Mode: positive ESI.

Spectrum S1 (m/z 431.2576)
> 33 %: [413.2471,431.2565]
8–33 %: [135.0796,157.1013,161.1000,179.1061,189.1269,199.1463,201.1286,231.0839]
Tentative composition C29H35O3+. Eluted at 232 s.

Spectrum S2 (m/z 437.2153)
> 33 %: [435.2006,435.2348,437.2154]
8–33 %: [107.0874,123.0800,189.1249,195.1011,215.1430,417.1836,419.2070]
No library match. No formula scored well. Eluted at 232 s.

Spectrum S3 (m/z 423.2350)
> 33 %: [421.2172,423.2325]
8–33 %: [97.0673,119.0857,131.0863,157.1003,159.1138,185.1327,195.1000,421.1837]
Tentative composition C21H36NaO7+. Eluted at 233 s.

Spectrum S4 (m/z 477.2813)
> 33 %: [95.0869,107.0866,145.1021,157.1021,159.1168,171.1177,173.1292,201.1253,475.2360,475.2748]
Tentative composition C25H42NaO7+. Eluted at 235 s.

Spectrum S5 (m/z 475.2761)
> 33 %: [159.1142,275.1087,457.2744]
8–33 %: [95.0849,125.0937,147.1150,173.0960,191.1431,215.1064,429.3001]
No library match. No formula scored well. Fragments with one fitting formula: 95.0849 C7H11+. Eluted at 236 s.

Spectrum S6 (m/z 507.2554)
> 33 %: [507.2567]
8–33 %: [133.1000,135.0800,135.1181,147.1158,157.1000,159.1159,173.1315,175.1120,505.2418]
Tentative composition C27H39O9+. This scan alone may not settle the call. Eluted at 239 s.

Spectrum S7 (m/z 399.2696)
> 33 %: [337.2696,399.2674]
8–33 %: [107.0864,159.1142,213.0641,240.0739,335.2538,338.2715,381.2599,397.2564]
Tentative composition C20H40NaO6+. This scan alone may not settle the call. Confidence 0.79. Eluted at 240 s.
Peaks:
  399.2674 C20H40NaO6+ (precursor)
  381.2599 C20H38NaO5+ (H2O lost)
  337.2696 C19H38NaO3+ (CH2O3 lost)
  335.2538 C19H36NaO3+ (CH2O2 + H2O lost)
  107.0864 C8H11+

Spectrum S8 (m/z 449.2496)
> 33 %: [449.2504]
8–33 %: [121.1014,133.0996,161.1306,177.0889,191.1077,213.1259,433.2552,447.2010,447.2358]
Tentative composition C23H38NaO7+. Eluted at 244 s.

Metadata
Organism: Atta texana
Acquired on: maXis
Setting: fungus garden layer C
Method: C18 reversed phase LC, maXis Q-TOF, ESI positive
Material: fungus garden
Extract: dichloromethane-methanol (2:1)
Title: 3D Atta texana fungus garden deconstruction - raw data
Tags: Atta texana, Fungus-growing Atta texana
